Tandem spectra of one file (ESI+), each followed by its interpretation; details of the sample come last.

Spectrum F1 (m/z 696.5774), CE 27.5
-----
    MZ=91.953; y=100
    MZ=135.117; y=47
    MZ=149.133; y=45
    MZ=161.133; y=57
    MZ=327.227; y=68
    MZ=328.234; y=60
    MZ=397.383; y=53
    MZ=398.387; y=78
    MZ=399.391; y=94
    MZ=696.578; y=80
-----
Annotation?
Ion formula probably C47H76NaO2+. What was isolated is the M+1 isotope of that ion. The spectrum may be mixed. Retention 1309 s.

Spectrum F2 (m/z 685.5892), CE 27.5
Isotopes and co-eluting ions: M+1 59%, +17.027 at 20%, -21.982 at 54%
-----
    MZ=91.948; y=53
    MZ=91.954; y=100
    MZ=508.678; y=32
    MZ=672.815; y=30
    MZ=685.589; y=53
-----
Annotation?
Likely inorganic or metal-containing ion. Retention 1310 s.

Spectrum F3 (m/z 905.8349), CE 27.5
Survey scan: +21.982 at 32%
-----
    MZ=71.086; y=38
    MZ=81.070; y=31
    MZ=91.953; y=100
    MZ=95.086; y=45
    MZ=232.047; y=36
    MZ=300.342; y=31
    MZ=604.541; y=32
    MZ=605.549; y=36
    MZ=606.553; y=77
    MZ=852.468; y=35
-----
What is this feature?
The ion is C57H110NO6+. What was isolated is the M+1 isotope of that ion. Retention 1310 s.

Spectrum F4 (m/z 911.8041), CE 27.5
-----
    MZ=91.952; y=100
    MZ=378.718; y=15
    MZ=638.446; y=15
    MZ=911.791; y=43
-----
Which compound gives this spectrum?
The ion is C57H108NaO6+. This ion alone may not settle the call. Some main peaks are unassigned, so the spectrum may be mixed. Retention 1311 s.

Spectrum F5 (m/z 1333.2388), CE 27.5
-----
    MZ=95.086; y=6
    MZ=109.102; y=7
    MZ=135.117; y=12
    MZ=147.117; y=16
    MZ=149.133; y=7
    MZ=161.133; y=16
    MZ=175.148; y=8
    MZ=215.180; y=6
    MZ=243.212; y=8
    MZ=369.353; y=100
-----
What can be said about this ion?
Small ions: 161.133 C12H17+, 149.133 C11H17+, 147.117 C11H15+, 135.117 C10H15+, 109.102 C8H13+, 95.086 C7H11+. The spectrum may be mixed. Retention 1312 s.

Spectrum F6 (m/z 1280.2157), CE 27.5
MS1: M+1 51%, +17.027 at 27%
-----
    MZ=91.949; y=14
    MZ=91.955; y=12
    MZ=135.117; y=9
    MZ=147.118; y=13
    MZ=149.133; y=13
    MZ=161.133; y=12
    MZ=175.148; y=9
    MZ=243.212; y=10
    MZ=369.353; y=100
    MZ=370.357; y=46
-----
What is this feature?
Small ions: 161.133 C12H17+, 149.133 C11H17+, 147.118 C11H15+, 135.117 C10H15+. Retention 1312 s.

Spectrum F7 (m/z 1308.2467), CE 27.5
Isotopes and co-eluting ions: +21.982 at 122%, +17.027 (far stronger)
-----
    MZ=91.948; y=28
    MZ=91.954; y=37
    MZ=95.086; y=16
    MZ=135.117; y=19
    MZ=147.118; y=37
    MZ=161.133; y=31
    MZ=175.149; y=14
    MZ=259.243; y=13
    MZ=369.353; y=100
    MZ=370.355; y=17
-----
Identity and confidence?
Small ions: 161.133 C12H17+, 147.118 C11H15+, 135.117 C10H15+, 95.086 C7H11+. Retention 1312 s.

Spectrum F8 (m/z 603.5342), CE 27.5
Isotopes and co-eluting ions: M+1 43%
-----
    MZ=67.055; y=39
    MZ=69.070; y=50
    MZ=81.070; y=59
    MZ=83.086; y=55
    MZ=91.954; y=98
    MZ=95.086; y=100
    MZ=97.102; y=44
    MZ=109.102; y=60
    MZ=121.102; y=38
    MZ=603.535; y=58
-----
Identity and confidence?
Ion C39H71O4+, likely [M+H-H2O]+ of C39H72O5; structure open. Retention 1312 s.
Peak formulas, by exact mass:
m/z 603.535 C39H71O4+ (precursor)
m/z 121.102 C9H13+
m/z 109.102 C8H13+
m/z 97.102 C7H13+
m/z 95.086 C7H11+
m/z 83.086 C6H11+
m/z 81.070 C6H9+
m/z 69.070 C5H9+
m/z 67.055 C5H7+

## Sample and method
Mass spectrometer: Thermo Q Exactive Orbitrap
Run type: pooled QC
Sample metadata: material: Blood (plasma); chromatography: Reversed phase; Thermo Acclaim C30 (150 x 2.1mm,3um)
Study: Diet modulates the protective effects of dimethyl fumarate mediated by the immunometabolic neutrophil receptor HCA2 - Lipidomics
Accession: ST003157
